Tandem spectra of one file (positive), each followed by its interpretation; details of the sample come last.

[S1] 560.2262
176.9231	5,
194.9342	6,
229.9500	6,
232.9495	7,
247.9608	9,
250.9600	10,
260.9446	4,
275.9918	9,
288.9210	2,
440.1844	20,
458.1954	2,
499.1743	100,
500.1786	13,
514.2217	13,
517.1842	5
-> Formula candidates: C26H43NO6PS2+, score 0.09. Neutral losses: CH2O2 to 514.2217. RT 368 s.

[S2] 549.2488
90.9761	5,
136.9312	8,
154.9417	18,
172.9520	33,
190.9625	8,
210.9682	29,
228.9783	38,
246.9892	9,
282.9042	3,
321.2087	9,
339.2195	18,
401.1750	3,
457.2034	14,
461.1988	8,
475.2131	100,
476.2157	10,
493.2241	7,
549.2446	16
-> Formula candidates: C27H42NaO8S+, score 0.24. RT 360 s.

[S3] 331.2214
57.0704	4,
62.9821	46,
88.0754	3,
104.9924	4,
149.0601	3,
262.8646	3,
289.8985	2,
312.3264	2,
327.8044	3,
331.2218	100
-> Low-mass fragments fit 88.0754 C4H10NO+, 57.0704 C4H9+. RT 434 s.

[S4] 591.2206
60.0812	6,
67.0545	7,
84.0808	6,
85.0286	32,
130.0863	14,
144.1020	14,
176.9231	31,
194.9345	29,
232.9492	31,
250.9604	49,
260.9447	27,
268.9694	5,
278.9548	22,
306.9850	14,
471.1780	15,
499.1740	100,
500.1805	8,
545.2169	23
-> Neutral losses: CH2O2 to 545.2169. Low-mass fragments fit 144.1020 C7H14NO2+, 130.0863 C6H12NO2+, 85.0286 C4H5O2+, 84.0808 C5H10N+, 67.0545 C5H7+, 60.0812 C3H10N+. Commonly read as 85.0286 (the acylcarnitine marker), though other structures fit. RT 353 s.

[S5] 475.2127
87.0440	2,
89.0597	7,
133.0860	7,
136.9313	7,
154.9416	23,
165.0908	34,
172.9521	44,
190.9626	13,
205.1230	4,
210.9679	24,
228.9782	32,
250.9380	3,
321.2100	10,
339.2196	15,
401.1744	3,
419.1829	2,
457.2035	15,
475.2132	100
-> Formula candidates: C24H36NaO6S+, score 0.12. Neutral losses: H2O to 457.2035. Low-mass fragments fit 133.0860 C6H13O3+, 89.0597 C4H9O2+. Commonly read as 133.0860 (polyethylene glycol unit), 89.0597 (polyethylene glycol unit), though other structures fit. RT 377 s.

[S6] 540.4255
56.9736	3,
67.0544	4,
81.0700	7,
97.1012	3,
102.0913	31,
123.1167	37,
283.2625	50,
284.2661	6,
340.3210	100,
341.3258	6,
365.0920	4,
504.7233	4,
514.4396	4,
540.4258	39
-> Likely formula C31H57NO6 ([M+H]+, ion C31H58NO6+). Likely class: Fatty Acyls. Estimated probability 0.80. RT 489 s.
Ranked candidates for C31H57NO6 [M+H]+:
CCCCCCCCCCCCCCCC(=O)OCCN1C(C)(C)CC(OC(=O)CCC(=O)O)CC1(C)C (in silico) (0.23)
other (0.77)
Peak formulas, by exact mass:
m/z 81.0700 C6H9+
m/z 102.0913 C5H12NO+
m/z 123.1167 C9H15+
m/z 283.2625 C18H35O2+
m/z 340.3210 C21H42NO2+
m/z 540.4258 C31H58NO6+ precursor

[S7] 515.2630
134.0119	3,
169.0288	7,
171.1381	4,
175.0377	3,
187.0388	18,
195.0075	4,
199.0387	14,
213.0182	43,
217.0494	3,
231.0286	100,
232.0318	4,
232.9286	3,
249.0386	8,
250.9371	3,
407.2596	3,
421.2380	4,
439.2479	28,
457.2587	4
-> Formula candidates: C29H39O8+, score 0.79. Assuming C29H39O8+: peaks explained: 457.2587 C27H37O6+, 439.2479 C27H35O5+, 421.2380 C27H33O4+, 249.0386 C12H9O6+, 231.0286 C12H7O5+, 199.0387 C12H7O3+, 187.0388 C11H7O3+, 171.1381 C10H19O2+. RT 371 s.

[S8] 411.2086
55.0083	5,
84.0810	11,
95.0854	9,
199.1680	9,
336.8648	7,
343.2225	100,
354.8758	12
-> Low-mass fragments fit 95.0854 C7H11+, 84.0810 C5H10N+. RT 422 s.

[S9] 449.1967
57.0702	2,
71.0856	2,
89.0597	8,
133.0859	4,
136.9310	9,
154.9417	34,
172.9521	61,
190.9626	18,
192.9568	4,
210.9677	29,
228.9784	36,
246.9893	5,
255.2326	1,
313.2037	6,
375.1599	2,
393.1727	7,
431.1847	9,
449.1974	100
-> Formula candidates: C22H34NaO6S+, score 0.12. Low-mass fragments fit 133.0859 C6H13O3+, 89.0597 C4H9O2+. RT 368 s.

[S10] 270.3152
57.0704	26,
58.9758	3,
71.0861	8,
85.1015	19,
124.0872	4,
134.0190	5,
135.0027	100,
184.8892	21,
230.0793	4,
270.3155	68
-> The ion is C18H40N+. A better scan would help confirm this. RT 517 s.

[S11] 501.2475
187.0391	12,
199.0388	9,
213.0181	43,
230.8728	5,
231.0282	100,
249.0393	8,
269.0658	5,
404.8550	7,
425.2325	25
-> Formula candidates: C28H37O8+, score 0.83. Assuming C28H37O8+: fragment formulas: 425.2325 C26H33O5+, 269.0658 C12H13O7+, 249.0393 C12H9O6+, 231.0282 C12H7O5+, 199.0388 C12H7O3+, 187.0391 C11H7O3+. RT 357 s.

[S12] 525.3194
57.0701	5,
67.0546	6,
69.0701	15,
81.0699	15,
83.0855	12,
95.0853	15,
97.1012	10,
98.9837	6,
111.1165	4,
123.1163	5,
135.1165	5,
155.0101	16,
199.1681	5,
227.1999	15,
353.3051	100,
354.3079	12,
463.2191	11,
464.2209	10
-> Tentatively the lipid LPG 19:1 (C25H49O9P, [M+H]+). Estimated probability 0.57. RT 378 s.
Peak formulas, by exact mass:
m/z 57.0701 C4H9+
m/z 67.0546 C5H7+
m/z 69.0701 C5H9+
m/z 81.0699 C6H9+
m/z 83.0855 C6H11+
m/z 95.0853 C7H11+
m/z 97.1012 C7H13+
m/z 98.9837 H4O4P+
m/z 111.1165 C8H15+
m/z 123.1163 C9H15+
m/z 135.1165 C10H15+
m/z 155.0101 C3H8O5P+
m/z 199.1681 C12H23O2+
m/z 227.1999 C14H27O2+
m/z 353.3051 C22H41O3+

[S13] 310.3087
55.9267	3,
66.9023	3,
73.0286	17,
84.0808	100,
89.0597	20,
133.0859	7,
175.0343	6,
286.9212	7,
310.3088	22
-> Formula candidates: C20H40NO+, score 0.12. Low-mass fragments fit 89.0597 C4H9O2+, 84.0808 C5H10N+, 73.0286 C3H5O2+. Commonly read as 89.0597 (polyethylene glycol unit), 84.0808 (lysine or pipecolate immonium), though other structures fit. RT 429 s.

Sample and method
Acquired on: Q Exactive
Study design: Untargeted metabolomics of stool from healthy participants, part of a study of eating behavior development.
Run type: blank
Method: C18 RP-UHPLC, Q Exactive, positive mode
Title: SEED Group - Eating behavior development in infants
